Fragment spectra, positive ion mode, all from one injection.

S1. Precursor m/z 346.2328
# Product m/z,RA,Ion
84.0810,170,C5H10N+
86.0958,1000,C5H12N+
118.0852,171,C5H12NO2+
120.0813,149,C8H10N+
129.1026,379,C6H13N2O+
136.0747,182,C8H10NO+
143.1187,210,C7H15N2O+
171.1145,175,
189.1215,236,
199.1796,608,C11H23N2O+ (loss of C5H9NO4)
201.1270,167,C14H17O+ (loss of C2H15N3O4)
213.0862,155,
215.1394,288,C10H19N2O3+ (loss of C6H13NO2)
227.1758,744,C12H23N2O2+ (loss of C4H9NO3)
229.1523,156,
344.1810,445,
344.7139,554,
346.2301,302,C16H32N3O5+ (precursor)
Likely formula C16H31N3O5 ([M+H]+, ion C16H32N3O5+). A better scan would help confirm this. Elutes at 2.0 min.

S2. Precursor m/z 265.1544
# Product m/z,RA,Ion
84.0473,43,
84.0796,80,
86.0952,247,
110.0707,41,
113.0690,39,
116.0717,74,
117.0717,48,
120.0806,1000,C8H10N+ (loss of C6H11NO3)
121.0838,108,
129.0995,110,
130.0861,34,
132.0809,37,
143.1149,73,
195.0878,33,
199.1806,47,
219.1481,45,C13H19N2O+ (loss of CH2O2)
233.1645,63,
265.1552,522,C14H21N2O3+ (precursor)
Likely formula C14H20N2O3 ([M+H]+, ion C14H21N2O3+). A better scan would help confirm this. Elutes at 2.1 min.

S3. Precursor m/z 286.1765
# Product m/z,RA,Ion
84.0794,277,
86.0953,1000,
110.0714,207,C5H8N3+ (loss of C8H16O4)
116.0706,968,C5H10NO2+ (loss of C8H14N2O2)
120.0798,447,C8H10N+ (loss of C5H14N2O4)
129.1037,328,
143.1178,686,C7H15N2O+ (loss of C6H9NO3)
147.1129,312,C6H15N2O2+ (loss of C7H9NO2)
155.0801,154,
171.1120,462,C8H15N2O2+ (loss of C5H9NO2)
173.1273,217,C8H17N2O2+ (loss of C5H7NO2)
175.1191,164,
187.1086,144,
197.1287,107,C10H17N2O2+ (loss of C3H7NO2)
201.1223,112,C9H17N2O3+ (loss of C4H7NO)
215.1383,177,C10H19N2O3+ (loss of C3H5NO)
244.1647,179,C11H22N3O3+ (loss of C2H2O)
269.1476,106,
Likely formula C13H23N3O4 ([M+H]+, ion C13H24N3O4+). Class: Carboxylic acids and derivatives. Elutes at 2.1 min.
Structure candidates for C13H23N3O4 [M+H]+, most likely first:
- CC(C)CC(N)C(=O)NCC(=O)N1CCCC1C(=O)O, p=21%
- Gly-Leu-Pro, CC(C)CC(NC(=O)CN)C(=O)N1CCCC1C(=O)O, p=10%
- Gly-Ile-Pro, CCC(C)C(NC(=O)CN)C(=O)N1CCCC1C(=O)O, p=5%
- Ile-Gly-Pro, CCC(C)C(N)C(=O)NCC(=O)N1CCCC1C(=O)O, p=4%
- Ala-Val-Pro, CC(N)C(=O)NC(C(=O)N1CCCC1C(=O)O)C(C)C, p=3%
- other, p=57%

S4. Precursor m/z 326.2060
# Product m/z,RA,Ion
84.0802,357,C5H10N+
86.0959,440,C5H12N+
104.0530,170,
116.0701,202,C5H10NO2+
120.0802,374,C8H10N+
129.1017,339,C6H13N2O+ (loss of C10H15NO3)
133.0311,91,
136.0754,141,C8H10NO+ (loss of C8H18N2O3)
150.0584,404,
183.1491,84,C10H19N2O+ (loss of C6H9NO3)
185.1636,92,
211.1443,101,C11H19N2O2+ (loss of C5H9NO2)
213.1623,166,
215.1413,82,C13H17N3+•
229.1538,505,C11H21N2O3+ (loss of C5H7NO)
301.1622,81,
324.1899,103,
326.2074,1000,C16H28N3O4+ (precursor)
Likely formula C16H27N3O4 ([M+H]+, ion C16H28N3O4+). A better scan would help confirm this. Elutes at 2.1 min.
Structure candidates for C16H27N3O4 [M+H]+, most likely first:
- Ile-Pro-Pro, CCC(C)C(N)C(=O)N1CCCC1C(=O)N1CCCC1C(=O)O, p=31%
- Leu-Pro-Pro, CC(C)CC(N)C(=O)N1CCCC1C(=O)N1CCCC1C(=O)O, p=29%
- other, p=40%

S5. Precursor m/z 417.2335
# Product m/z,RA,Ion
86.0959,683,C5H12N+
120.0810,193,C8H10N+
129.1012,456,C6H13N2O+
136.0755,225,C8H10NO+
143.1196,165,
171.1134,172,C8H15N2O2+
173.1259,162,
187.1066,167,C8H15N2O3+
201.1256,374,C12H15N3+•
215.1394,741,C10H19N2O3+
229.1174,280,C10H17N2O4+ (loss of C8H16N2O3)
229.1541,590,C11H21N2O3+ (loss of C7H12N2O4)
243.1357,470,
327.2067,180,
414.7342,167,
415.2265,418,
415.2477,402,
417.2343,1000,C18H33N4O7+ (precursor)
Likely formula C18H32N4O7 ([M+H]+, ion C18H33N4O7+). Elutes at 2.1 min.

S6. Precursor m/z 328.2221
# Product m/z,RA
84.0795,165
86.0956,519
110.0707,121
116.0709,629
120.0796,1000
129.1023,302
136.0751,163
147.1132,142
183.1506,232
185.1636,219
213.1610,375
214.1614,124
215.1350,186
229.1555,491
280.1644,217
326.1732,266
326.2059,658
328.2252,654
Fragments with one fitting formula: 147.1132 C6H15N2O2+, 129.1023 C6H13N2O+, 116.0709 C5H10NO2+, 110.0707 C5H8N3+. Elutes at 2.1 min.

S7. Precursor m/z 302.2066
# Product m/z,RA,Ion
84.0807,130,C5H10N+
86.0964,1000,C5H12N+
116.0709,327,C5H10NO2+ (loss of C9H18N2O2)
117.0708,121,
118.0843,112,
120.0824,197,
129.1012,202,C6H13N2O+ (loss of C8H15NO3)
143.1148,149,
147.1126,145,C6H15N2O2+ (loss of C8H13NO2)
157.1328,795,C8H17N2O+ (loss of C6H11NO3)
175.1173,148,
185.1291,990,C9H17N2O2+ (loss of C5H11NO2)
186.1253,143,
201.1237,145,C9H17N2O3+ (loss of C5H11NO)
244.1644,153,C11H22N3O3+ (loss of C3H6O)
269.1562,117,
300.1948,132,
302.2067,119,C14H28N3O4+ (precursor)
Likely formula C14H27N3O4 ([M+H]+, ion C14H28N3O4+). Elutes at 2.1 min.
Structure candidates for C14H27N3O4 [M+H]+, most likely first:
- Ala-Ile-Val, CCC(C)C(NC(=O)C(C)N)C(=O)NC(C(=O)O)C(C)C, p=6%
- Ala-Leu-Val, CC(C)CC(NC(=O)C(C)N)C(=O)NC(C(=O)O)C(C)C, p=4%
- other, p=90%

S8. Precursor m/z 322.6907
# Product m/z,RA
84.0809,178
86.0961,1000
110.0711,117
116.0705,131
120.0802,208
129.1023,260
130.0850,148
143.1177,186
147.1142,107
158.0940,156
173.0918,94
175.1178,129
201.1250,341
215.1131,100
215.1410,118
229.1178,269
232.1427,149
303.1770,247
Fragments with one fitting formula: 120.0802 C8H10N+, 116.0705 C5H10NO2+, 110.0711 C5H8N3+, 86.0961 C5H12N+, 84.0809 C5H10N+. Elutes at 2.1 min.

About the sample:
Organism: Mus musculus
Mass spectrometer: maXis
Preparation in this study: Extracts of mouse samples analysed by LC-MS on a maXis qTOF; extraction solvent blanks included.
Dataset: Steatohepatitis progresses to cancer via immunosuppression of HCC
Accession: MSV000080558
